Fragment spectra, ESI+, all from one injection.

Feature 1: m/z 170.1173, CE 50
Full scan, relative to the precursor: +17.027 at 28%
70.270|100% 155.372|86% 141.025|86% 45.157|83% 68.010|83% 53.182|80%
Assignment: Ion formula probably C9H16NO2+. This scan alone may not settle the call. Some main peaks are unassigned, so the spectrum may be mixed. RT = 762 s

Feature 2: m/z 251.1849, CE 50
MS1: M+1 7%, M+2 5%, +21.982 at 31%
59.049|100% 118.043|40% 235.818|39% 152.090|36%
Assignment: Ion formula probably C12H27O5+. Some main peaks are unassigned, so the spectrum may be mixed. RT = 762 s

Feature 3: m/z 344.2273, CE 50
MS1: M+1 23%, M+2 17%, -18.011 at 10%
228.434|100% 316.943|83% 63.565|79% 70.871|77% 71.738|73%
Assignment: Ion formula probably C14H34NO8+. This scan alone may not settle the call. Some main peaks are unassigned, so the spectrum may be mixed. RT = 762 s

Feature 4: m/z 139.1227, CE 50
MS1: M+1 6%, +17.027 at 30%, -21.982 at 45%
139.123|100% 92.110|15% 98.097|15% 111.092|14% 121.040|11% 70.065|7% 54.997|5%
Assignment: The ion is C8H15N2+. Estimated probability 0.99. RT = 762 s

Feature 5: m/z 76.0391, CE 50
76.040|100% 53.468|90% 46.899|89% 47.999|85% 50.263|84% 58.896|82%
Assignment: Ion formula probably C2H6NO2+. Some main peaks are unassigned, so the spectrum may be mixed. RT = 762 s

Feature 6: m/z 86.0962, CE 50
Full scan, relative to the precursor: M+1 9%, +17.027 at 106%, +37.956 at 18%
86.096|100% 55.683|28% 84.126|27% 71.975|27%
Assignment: The ion is C5H12N+. This scan alone may not settle the call. RT = 762 s

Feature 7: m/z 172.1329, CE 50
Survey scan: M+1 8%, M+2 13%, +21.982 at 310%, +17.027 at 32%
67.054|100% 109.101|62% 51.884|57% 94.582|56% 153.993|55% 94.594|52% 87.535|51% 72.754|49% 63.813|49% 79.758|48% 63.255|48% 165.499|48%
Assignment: The ion is C9H18NO2+. Some main peaks are unassigned, so the spectrum may be mixed. RT = 763 s

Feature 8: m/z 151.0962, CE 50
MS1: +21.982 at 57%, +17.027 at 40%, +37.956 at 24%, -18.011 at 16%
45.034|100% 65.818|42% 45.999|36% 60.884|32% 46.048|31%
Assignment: Likely formula C6H14O4 ([M+H]+, ion C6H15O4+). Some main peaks are unassigned, so the spectrum may be mixed. RT = 763 s

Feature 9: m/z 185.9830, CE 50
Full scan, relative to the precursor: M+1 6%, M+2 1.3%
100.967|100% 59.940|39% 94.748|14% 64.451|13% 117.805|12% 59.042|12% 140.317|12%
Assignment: Reads as inorganic or metal-containing ion. This scan alone may not settle the call. Estimated probability 0.78. RT = 763 s

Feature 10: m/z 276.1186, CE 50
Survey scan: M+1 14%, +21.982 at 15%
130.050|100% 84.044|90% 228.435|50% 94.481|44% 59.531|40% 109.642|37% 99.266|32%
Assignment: The ion is C10H18N3O6+. Some main peaks are unassigned, so the spectrum may be mixed. RT = 763 s

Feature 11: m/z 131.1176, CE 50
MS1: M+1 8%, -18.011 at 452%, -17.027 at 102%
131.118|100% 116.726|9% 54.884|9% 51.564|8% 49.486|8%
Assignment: The ion is C6H15N2O+. This scan alone may not settle the call. RT = 764 s

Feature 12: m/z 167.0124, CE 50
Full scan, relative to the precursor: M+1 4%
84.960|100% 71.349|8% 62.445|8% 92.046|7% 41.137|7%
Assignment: Reads as inorganic or metal-containing ion. This scan alone may not settle the call. Estimated probability 0.78. RT = 764 s

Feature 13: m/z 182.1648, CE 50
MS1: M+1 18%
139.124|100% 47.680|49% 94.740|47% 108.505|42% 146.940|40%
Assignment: The ion is C10H20N3+. This scan alone may not settle the call. Some main peaks are unassigned, so the spectrum may be mixed. RT = 764 s

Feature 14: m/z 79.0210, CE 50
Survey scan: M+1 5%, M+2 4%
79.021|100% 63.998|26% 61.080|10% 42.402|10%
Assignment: [M+H]+ of C2H6OS, probably Dimethyl sulfoxide, C[S+](C)[O-]. This scan alone may not settle the call. Estimated probability 0.84. RT = 764 s.
Structure candidates for C2H6OS [M+H]+, most likely first: Dimethyl sulfoxide, C[S+](C)[O-]: 0.84; none of these: 0.16

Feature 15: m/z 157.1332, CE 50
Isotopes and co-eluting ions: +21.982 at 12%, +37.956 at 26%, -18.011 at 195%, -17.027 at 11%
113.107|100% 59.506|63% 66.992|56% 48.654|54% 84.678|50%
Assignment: The ion is C8H17N2O+. This scan alone may not settle the call. Some main peaks are unassigned, so the spectrum may be mixed. RT = 765 s

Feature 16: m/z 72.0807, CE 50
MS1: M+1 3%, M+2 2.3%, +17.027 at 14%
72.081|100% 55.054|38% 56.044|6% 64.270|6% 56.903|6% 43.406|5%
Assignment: The ion is C4H10N+. Estimated probability 1.00. RT = 765 s

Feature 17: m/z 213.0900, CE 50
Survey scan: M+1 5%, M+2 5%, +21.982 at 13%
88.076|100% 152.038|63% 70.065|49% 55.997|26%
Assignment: [M+H]+ of C6H16N2O4S, probably 2-[2-(2-hydroxyethylamino)ethylamino]ethanesulfonic acid, O=S(=O)(O)CCNCCNCCO. Class: Organic sulfonic acids and derivatives. Estimated probability 0.74. RT = 765 s.
Structure candidates for C6H16N2O4S [M+H]+, most likely first: 2-[2-(2-hydroxyethylamino)ethylamino]ethanesulfonic acid, O=S(=O)(O)CCNCCNCCO: 0.74; none of these: 0.26

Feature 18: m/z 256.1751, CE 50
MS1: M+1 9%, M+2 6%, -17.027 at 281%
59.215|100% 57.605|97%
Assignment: The ion is C10H26NO6+. This ion alone may not settle the call. Some main peaks are unassigned, so the spectrum may be mixed. RT = 765 s

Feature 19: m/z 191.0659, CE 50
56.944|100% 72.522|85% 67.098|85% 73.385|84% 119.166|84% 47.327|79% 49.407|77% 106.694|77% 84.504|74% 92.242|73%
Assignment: The ion is C6H11N2O5+. This scan alone may not settle the call. Some main peaks are unassigned, so the spectrum may be mixed. The spectrum may be mixed. RT = 765 s

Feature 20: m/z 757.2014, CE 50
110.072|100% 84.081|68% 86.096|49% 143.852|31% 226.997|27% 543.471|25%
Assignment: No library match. Formula: undetermined. Fragments with one fitting formula: 110.072 C5H8N3+, 86.096 C5H12N+, 84.081 C5H10N+. Possible markers: 110.072 (histidine immonium), 86.096 (leucine or isoleucine immonium), 84.081 (lysine or pipecolate immonium). The spectrum may be mixed. RT = 765 s

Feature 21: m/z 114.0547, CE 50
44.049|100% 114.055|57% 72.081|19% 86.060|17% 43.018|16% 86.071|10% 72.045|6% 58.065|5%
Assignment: The ion is C5H8NO2+. Estimated probability 1.00. The spectrum may be mixed. RT = 766 s.
Structure candidates, most likely first: N-acetylalanine, CC(=O)NC(C)C(=O)O as [M+H-H2O]+: 0.27; 1-methylpyrrole-2,4-diol, Cn1cc(O)cc1O as [M+H]+: 0.04; none of these: 0.69

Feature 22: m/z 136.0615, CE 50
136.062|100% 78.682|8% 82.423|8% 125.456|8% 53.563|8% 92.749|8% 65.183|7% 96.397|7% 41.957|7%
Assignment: The ion is C5H6N5+. This scan alone may not settle the call. RT = 766 s

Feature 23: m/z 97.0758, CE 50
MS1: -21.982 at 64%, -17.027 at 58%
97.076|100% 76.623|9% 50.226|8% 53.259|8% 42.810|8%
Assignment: Ion formula probably C5H9N2+. This scan alone may not settle the call. RT = 766 s

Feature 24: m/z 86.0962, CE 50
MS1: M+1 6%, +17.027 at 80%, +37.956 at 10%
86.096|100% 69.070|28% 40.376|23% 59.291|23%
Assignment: The ion is C5H12N+. This scan alone may not settle the call. RT = 767 s

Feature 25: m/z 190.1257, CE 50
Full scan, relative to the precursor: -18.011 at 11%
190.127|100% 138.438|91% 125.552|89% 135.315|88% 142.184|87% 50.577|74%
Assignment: The ion is C9H20NOS+. This scan alone may not settle the call. Some main peaks are unassigned, so the spectrum may be mixed. RT = 767 s

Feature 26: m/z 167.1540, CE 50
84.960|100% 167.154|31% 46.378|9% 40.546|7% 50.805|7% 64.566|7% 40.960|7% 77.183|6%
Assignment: Reads as inorganic or metal-containing ion. This scan alone may not settle the call. Estimated probability 0.78. The spectrum may be mixed. RT = 767 s

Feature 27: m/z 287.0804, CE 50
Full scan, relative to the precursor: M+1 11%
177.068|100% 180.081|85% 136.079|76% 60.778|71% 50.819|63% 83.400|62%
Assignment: [M+H]+ of C9H20O6P2; best candidate, uncertain: CCC1(COP(C)(=O)OC)COP(C)(=O)OC1. Some main peaks are unassigned, so the spectrum may be mixed. RT = 767 s

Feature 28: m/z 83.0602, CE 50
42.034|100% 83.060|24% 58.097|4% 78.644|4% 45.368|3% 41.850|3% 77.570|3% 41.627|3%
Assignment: The ion is C4H7N2+. This scan alone may not settle the call. Estimated probability 0.98. RT = 768 s

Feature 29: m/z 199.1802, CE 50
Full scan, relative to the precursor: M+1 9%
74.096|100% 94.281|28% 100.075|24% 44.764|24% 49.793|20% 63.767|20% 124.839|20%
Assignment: Likely formula C11H22N2O ([M+H]+, ion C11H23N2O+). Estimated probability 0.91. RT = 768 s.
Structure candidates for C11H22N2O [M+H]+, most likely first: 3-cyclohexyl-1,1-diethylurea, CCN(CC)C(=O)NC1CCCCC1: 0.37; none of these: 0.63

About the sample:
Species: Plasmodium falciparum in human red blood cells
MS platform: Thermo Orbitrap Exploris 240
Material: red blood cells
Strain: PfD7-GFP
Health: infected
Time: 12 h
Treatment: vehicle (DMSO)
Sample: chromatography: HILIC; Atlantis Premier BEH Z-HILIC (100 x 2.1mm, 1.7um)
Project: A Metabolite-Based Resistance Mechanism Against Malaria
